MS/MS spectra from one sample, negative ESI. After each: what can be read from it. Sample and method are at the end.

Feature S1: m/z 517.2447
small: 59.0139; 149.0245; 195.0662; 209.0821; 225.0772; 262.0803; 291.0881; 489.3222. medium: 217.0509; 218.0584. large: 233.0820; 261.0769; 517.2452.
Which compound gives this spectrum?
Best ion formula, uncertain: C28H37O9-. CE 27.5.
Assigned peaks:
  m/z 59.0139 C2H3O2-
  m/z 149.0245 C8H5O3-
  m/z 195.0662 C10H11O4-
  m/z 209.0821 C11H13O4-
  m/z 217.0509 C12H9O4-
  m/z 218.0584 C12H10O4-•
  m/z 225.0772 C11H13O5-
  m/z 233.0820 C13H13O4-
  m/z 261.0769 C14H13O5-
  m/z 291.0881 C15H15O6-
  m/z 517.2452 precursor

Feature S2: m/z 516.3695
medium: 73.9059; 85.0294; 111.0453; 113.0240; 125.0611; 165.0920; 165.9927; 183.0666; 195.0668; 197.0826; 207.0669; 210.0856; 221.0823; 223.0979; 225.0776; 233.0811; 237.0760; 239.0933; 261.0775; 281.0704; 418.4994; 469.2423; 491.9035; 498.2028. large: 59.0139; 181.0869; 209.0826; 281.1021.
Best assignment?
Best ion formula, uncertain: C31H50NO5-. CE 27.5.
Assigned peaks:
  m/z 59.0139 C2H3O2-
  m/z 85.0294 C4H5O2-
  m/z 111.0453 C6H7O2-
  m/z 113.0240 C5H5O3-
  m/z 125.0611 C7H9O2-
  m/z 165.0920 C10H13O2-
  m/z 181.0869 C10H13O3-
  m/z 183.0666 C9H11O4-
  m/z 195.0668 C10H11O4-
  m/z 197.0826 C10H13O4-
  m/z 207.0669 C11H11O4-
  m/z 209.0826 C11H13O4-
  m/z 221.0823 C12H13O4-
  m/z 223.0979 C12H15O4-
  m/z 225.0776 C11H13O5-
  m/z 239.0933 C12H15O5-
  m/z 261.0775 C14H13O5-

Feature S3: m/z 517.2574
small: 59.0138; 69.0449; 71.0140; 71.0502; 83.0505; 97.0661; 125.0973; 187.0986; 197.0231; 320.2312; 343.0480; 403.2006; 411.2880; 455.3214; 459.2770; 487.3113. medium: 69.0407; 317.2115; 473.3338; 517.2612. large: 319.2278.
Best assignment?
Fragments with one fitting formula: 125.0973 C8H13O-, 97.0661 C6H9O-, 71.0502 C4H7O-, 59.0138 C2H3O2-. CE 27.5.

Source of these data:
Organism listed for the study: Callistemon rigidus
Acquired on: Q Exactive
Data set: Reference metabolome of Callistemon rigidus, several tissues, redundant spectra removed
